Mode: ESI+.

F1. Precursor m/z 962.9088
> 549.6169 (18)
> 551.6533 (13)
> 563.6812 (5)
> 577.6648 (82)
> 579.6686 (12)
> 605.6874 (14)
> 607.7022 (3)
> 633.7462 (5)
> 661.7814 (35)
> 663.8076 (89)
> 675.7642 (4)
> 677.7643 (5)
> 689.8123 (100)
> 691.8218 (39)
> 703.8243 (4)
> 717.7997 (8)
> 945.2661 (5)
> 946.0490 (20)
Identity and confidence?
Best ion formula, uncertain: C61H120NO6+. Observed at 73.4 min.

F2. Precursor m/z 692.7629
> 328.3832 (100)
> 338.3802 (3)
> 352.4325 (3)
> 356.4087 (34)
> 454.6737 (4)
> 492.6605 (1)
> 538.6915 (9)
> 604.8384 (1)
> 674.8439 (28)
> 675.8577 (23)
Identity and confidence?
Likely inorganic or metal-containing ion. This scan alone may not settle the call. Observed at 74.9 min.

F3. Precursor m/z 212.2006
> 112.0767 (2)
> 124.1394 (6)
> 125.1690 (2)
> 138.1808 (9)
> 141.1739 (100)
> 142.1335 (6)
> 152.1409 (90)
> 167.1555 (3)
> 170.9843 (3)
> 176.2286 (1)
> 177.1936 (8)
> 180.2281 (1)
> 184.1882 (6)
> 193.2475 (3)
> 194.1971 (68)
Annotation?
Best ion formula, uncertain: C13H26NO+. Some main peaks are unassigned, so the spectrum may be mixed. Observed at 75.2 min.

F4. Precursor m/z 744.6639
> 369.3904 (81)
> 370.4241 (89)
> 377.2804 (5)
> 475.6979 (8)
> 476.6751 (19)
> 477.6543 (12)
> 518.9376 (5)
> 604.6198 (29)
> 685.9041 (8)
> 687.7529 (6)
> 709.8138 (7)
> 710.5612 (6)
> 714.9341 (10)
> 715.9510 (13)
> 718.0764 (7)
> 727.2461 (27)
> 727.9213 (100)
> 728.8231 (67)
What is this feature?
Best ion formula, uncertain: C51H86NO2+. This scan alone may not settle the call. Some main peaks are unassigned, so the spectrum may be mixed. Observed at 72.5 min.

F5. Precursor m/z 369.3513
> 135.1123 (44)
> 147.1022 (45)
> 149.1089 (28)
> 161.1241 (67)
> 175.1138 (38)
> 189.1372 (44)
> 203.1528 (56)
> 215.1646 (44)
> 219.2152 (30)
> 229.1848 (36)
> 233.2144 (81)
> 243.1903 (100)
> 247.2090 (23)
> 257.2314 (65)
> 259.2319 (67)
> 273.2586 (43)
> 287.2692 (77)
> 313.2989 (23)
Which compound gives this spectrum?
Best ion formula, uncertain: C27H45+. This scan alone may not settle the call. Some main peaks are unassigned, so the spectrum may be mixed. Observed at 73.9 min.

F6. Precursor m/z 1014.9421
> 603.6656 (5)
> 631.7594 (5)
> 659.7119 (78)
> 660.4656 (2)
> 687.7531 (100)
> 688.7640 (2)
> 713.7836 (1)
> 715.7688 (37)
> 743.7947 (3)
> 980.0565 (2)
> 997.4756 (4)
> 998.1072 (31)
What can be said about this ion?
Best ion formula, uncertain: C65H124NO6+. Observed at 73.2 min.

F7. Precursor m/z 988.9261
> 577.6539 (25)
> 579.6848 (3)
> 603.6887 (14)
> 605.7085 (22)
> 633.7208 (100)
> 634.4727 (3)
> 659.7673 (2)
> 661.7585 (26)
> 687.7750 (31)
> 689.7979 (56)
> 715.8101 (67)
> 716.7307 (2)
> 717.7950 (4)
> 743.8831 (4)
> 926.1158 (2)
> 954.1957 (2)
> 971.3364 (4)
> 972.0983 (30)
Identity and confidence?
Composition C63H122NO6+; not identified further. This scan alone may not settle the call. Observed at 73.3 min.

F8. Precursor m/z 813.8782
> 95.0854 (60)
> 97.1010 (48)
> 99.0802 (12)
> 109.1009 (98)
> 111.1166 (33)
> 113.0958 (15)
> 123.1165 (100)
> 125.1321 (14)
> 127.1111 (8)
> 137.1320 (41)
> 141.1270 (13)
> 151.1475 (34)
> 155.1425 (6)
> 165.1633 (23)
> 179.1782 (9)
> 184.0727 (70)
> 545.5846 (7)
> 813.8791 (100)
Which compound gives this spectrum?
Fragments with one fitting formula: 165.1633 C12H21+, 151.1475 C11H19+, 137.1320 C10H17+, 125.1321 C9H17+, 123.1165 C9H15+, 111.1166 C8H15+, 109.1009 C8H13+, 97.1010 C7H13+, 95.0854 C7H11+. No formula scored well. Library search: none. Observed at 73.6 min.

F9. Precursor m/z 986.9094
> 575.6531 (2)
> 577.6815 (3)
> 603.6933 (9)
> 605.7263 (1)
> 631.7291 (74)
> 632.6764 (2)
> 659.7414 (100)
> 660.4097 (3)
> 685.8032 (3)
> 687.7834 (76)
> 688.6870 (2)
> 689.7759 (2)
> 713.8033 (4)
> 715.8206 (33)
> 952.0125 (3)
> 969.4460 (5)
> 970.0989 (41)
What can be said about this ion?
Best ion formula, uncertain: C63H120NO6+. This scan alone may not settle the call. Observed at 72.8 min.

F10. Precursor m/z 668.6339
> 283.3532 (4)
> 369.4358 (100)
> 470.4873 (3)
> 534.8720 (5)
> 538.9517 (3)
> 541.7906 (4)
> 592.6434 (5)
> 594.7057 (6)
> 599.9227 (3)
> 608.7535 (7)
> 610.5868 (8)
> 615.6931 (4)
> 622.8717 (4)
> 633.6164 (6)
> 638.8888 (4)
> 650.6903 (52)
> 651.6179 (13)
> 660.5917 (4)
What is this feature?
Best ion formula, uncertain: C45H82NO2+. This scan alone may not settle the call. Observed at 73.0 min.

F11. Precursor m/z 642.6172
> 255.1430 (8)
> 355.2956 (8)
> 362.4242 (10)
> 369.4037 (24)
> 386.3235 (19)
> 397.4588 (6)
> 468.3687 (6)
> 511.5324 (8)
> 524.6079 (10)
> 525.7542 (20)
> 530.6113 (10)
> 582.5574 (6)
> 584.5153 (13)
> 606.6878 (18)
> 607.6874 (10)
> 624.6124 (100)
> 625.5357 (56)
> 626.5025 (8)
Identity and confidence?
Best ion formula, uncertain: C43H80NO2+. Observed at 72.8 min.

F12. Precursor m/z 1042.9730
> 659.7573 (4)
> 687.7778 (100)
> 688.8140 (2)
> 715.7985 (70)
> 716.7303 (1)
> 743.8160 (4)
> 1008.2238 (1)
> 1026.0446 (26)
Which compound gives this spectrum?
Best ion formula, uncertain: C67H128NO6+. This scan alone may not settle the call. Observed at 73.8 min.

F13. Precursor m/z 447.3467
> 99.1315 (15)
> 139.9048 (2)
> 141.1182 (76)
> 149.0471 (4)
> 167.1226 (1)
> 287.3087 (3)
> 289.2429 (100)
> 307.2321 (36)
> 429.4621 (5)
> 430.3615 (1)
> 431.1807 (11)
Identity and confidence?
Best ion formula, uncertain: C28H47O4+. This scan alone may not settle the call. Some main peaks are unassigned, so the spectrum may be mixed. Observed at 72.7 min.

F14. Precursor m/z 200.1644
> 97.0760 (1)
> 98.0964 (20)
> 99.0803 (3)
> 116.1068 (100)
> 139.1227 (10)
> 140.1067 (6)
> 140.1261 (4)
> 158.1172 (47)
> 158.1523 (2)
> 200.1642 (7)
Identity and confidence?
C11H22NO2+; most likely C11H21NO2 as [M+H]+. No structure assigned. Observed at 73.1 min.
Peak formulas, by exact mass: m/z 98.0964 C6H12N+ | m/z 116.1068 C6H14NO+ loss of C5H8O | m/z 140.1067 C8H14NO+ loss of C3H8O | m/z 158.1172 C8H16NO2+ loss of C3H6 | m/z 200.1642 precursor

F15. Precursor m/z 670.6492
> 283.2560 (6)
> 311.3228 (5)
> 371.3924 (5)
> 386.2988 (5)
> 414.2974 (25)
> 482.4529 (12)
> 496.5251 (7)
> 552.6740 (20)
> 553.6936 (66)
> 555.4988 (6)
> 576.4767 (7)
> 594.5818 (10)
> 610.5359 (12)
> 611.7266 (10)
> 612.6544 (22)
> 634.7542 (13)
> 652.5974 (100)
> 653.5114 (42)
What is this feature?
Best ion formula, uncertain: C45H84NO2+. This scan alone may not settle the call. Observed at 73.8 min.

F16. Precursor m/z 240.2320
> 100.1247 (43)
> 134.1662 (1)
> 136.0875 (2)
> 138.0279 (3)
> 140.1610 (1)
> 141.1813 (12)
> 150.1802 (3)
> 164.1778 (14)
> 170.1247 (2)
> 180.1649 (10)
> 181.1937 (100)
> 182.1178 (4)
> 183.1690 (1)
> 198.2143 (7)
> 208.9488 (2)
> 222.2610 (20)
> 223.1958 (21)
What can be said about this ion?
Composition C15H30NO+; not identified further. This scan alone may not settle the call. Observed at 75.3 min.
Peak formulas, by exact mass: m/z 181.1937 C13H25+ loss of C2H5NO

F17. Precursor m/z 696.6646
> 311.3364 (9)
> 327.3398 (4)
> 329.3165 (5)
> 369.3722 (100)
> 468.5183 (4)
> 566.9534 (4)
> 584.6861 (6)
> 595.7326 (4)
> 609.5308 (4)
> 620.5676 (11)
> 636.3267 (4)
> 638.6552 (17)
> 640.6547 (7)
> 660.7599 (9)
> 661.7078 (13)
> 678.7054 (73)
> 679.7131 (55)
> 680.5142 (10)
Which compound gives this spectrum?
Best ion formula, uncertain: C47H86NO2+. Observed at 73.5 min.

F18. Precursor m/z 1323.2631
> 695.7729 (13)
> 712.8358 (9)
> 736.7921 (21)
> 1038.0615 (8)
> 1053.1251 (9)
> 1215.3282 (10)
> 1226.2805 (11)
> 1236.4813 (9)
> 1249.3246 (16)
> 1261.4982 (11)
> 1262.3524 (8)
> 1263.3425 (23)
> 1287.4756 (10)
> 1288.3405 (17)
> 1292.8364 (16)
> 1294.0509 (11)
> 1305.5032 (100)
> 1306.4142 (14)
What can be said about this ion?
Best ion formula, uncertain: C90H164NO4+. Another ion of the same compound would help confirm this. Observed at 73.8 min.

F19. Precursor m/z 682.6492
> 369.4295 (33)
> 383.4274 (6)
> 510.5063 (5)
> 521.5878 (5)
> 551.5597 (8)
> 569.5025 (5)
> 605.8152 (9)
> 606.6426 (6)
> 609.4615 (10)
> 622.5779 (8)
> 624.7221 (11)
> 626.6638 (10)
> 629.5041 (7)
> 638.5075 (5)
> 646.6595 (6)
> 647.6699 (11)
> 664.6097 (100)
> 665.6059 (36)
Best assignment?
Best ion formula, uncertain: C46H84NO2+. Observed at 73.1 min.

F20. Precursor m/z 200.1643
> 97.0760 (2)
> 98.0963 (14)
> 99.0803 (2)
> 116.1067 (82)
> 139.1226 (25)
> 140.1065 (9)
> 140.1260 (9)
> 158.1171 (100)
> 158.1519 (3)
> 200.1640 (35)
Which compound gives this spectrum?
C11H22NO2+; most likely C11H21NO2 as [M+H]+. No structure assigned. Observed at 75.1 min.
Peak formulas, by exact mass: m/z 98.0963 C6H12N+ | m/z 116.1067 C6H14NO+ loss of C5H8O | m/z 140.1065 C8H14NO+ loss of C3H8O | m/z 158.1171 C8H16NO2+ loss of C3H6 | m/z 200.1640 precursor

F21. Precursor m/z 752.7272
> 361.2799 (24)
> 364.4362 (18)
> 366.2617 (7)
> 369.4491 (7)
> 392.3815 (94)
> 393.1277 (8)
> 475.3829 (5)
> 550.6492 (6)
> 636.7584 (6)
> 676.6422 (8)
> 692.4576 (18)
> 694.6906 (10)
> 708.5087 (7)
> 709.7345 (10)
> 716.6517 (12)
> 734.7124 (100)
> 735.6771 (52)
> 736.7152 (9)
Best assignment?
Composition C51H94NO2+; not identified further. Observed at 75.0 min.

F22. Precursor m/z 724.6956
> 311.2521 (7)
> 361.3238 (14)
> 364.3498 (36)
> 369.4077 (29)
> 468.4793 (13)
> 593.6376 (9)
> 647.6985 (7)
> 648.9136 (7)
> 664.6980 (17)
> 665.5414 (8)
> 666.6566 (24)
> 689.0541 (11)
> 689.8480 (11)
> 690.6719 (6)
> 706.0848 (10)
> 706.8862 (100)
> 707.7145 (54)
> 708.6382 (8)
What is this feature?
Composition C49H90NO2+; not identified further. This scan alone may not settle the call. Observed at 74.4 min.

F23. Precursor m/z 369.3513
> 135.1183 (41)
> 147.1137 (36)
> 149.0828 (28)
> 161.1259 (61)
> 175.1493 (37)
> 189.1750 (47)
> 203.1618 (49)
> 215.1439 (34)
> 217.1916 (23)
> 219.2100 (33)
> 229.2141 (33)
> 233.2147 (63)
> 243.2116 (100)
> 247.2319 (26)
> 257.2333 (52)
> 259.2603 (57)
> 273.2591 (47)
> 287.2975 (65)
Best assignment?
Best ion formula, uncertain: C27H45+. Some main peaks are unassigned, so the spectrum may be mixed. Observed at 72.8 min.

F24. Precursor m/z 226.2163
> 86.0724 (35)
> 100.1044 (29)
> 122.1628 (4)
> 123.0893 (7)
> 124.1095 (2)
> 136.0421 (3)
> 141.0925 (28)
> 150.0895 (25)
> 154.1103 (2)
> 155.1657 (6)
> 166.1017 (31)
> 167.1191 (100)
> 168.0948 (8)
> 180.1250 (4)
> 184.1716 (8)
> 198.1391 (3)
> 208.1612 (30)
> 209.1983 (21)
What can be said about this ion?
Best ion formula, uncertain: C14H28NO+. This scan alone may not settle the call. Some main peaks are unassigned, so the spectrum may be mixed. Observed at 74.1 min.

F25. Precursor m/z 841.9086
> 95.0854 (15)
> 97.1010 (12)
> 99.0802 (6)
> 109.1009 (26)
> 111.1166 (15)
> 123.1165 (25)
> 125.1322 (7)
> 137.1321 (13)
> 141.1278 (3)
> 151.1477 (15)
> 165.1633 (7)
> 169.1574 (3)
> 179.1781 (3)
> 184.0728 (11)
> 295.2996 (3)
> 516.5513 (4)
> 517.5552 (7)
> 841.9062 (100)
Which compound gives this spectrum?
Fragments with one fitting formula: 165.1633 C12H21+, 151.1477 C11H19+, 141.1278 C9H17O+, 137.1321 C10H17+, 125.1322 C9H17+, 123.1165 C9H15+, 111.1166 C8H15+, 109.1009 C8H13+, 97.1010 C7H13+, 95.0854 C7H11+. No formula scored well. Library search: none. Observed at 74.0 min.

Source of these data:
Organism: Homo sapiens
Instrument: LTQ Orbitrap Velos
Treatment: icMERS-CoV infection
Method: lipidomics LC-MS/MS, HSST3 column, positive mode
Time: 0 h
Material: primary lung fibroblasts
Data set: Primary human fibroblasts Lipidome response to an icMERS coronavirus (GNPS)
